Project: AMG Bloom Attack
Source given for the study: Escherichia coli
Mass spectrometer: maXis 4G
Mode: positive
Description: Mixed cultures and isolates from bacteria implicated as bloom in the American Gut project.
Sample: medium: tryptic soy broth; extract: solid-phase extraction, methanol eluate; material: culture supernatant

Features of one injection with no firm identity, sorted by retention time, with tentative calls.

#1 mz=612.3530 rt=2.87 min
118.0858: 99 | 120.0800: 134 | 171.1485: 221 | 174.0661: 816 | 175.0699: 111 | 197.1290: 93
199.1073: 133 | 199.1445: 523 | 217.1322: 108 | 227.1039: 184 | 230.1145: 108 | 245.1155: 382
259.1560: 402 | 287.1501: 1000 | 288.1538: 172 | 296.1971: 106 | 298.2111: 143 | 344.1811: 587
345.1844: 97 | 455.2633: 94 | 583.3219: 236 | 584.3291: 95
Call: Low-mass fragments fit 118.0858 C5H12NO2+. No confident formula. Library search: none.

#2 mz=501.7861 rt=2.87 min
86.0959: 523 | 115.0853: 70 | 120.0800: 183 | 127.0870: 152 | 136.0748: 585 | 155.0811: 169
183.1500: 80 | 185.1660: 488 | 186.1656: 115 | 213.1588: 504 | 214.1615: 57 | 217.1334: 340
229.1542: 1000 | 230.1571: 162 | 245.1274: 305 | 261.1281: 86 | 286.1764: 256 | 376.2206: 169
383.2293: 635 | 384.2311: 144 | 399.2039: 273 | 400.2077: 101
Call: Low-mass fragments fit 115.0853 C5H11N2O+, 86.0959 C5H12N+. No confident formula. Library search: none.

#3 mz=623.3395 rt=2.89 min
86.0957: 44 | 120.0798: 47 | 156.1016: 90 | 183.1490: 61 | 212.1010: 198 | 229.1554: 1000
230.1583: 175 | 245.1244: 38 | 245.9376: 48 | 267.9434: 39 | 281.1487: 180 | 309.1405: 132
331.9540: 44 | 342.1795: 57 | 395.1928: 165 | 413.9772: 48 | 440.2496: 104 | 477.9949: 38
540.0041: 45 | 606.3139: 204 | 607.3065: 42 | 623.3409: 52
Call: Ion C29H47N6O9+, likely [M+H]+ of C29H46N6O9; structure open.
Peak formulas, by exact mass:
- 623.3409 = precursor
- 607.3065 = C28H43N6O9+ (CH4 lost)
- 606.3139 = C29H44N5O9+ (NH3 lost)
- 395.1928 = C18H27N4O6+
- 229.1554 = C11H21N2O3+
- 183.1490 = C10H19N2O+
- 156.1016 = C8H14NO2+
- 120.0798 = C8H10N+
- 86.0957 = C5H12N+

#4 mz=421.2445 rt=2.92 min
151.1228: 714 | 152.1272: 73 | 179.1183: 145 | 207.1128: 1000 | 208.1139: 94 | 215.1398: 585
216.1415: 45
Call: Ion C21H33N4O5+, likely [M+H]+ of C21H32N4O5; structure open.
Peak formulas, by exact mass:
- 215.1398 = C10H19N2O3+
- 207.1128 = C11H15N2O2+
- 179.1183 = C10H15N2O+
- 151.1228 = C9H15N2+

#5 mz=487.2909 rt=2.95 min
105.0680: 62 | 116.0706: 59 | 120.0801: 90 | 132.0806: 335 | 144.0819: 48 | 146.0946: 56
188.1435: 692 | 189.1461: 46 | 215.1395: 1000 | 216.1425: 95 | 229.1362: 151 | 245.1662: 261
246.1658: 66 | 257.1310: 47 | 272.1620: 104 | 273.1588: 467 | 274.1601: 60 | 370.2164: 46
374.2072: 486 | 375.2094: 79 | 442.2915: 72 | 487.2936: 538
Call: Ion C26H39N4O5+, likely [M+H]+ of C26H38N4O5; structure open.
Peak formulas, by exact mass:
- 487.2936 = precursor
- 273.1588 = C16H21N2O2+
- 257.1310 = C20H17+
- 245.1662 = C15H21N2O+
- 215.1395 = C10H19N2O3+
- 188.1435 = C13H18N+
- 146.0946 = C10H12N+
- 144.0819 = C10H10N+
- 132.0806 = C9H10N+
- 120.0801 = C8H10N+
- 116.0706 = C5H10NO2+
- 105.0680 = C8H9+

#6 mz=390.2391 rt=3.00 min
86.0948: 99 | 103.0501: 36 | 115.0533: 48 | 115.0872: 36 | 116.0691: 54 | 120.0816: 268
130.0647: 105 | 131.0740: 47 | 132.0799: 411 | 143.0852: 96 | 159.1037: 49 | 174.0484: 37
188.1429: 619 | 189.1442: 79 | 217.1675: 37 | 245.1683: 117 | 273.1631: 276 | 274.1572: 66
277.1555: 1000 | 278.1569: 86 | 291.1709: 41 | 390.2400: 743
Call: Best ion formula, uncertain: C21H32N3O4+.
Peak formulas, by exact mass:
- 390.2400 = precursor
- 291.1709 = C16H23N2O3+ (C5H9NO lost)
- 274.1572 = C20H20N+ (CH12N2O4 lost)
- 188.1429 = C13H18N+
- 143.0852 = C11H11+
- 132.0799 = C9H10N+
- 130.0647 = C9H8N+
- 120.0816 = C8H10N+
- 116.0691 = C5H10NO2+
- 115.0533 = C9H7+
- 86.0948 = C5H12N+

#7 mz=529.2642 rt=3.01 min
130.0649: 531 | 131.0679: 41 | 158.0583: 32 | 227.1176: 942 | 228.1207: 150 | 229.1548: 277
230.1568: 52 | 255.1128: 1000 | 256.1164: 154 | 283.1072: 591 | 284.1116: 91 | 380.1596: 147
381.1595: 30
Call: Best ion formula, uncertain: C27H37N4O7+. Another ion of the same compound would help confirm this.
Peak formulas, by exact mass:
- 283.1072 = C16H15N2O3+
- 255.1128 = C15H15N2O2+
- 229.1548 = C11H21N2O3+
- 227.1176 = C14H15N2O+
- 130.0649 = C9H8N+

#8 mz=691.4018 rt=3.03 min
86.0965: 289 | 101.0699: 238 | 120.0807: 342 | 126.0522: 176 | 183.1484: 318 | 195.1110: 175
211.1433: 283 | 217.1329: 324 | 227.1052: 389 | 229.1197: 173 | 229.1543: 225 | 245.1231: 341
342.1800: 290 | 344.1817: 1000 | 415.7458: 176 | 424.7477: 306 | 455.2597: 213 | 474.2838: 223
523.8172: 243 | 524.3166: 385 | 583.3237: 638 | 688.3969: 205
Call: Low-mass fragments fit 120.0807 C8H10N+, 101.0699 C4H9N2O+, 86.0965 C5H12N+. No confident formula. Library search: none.
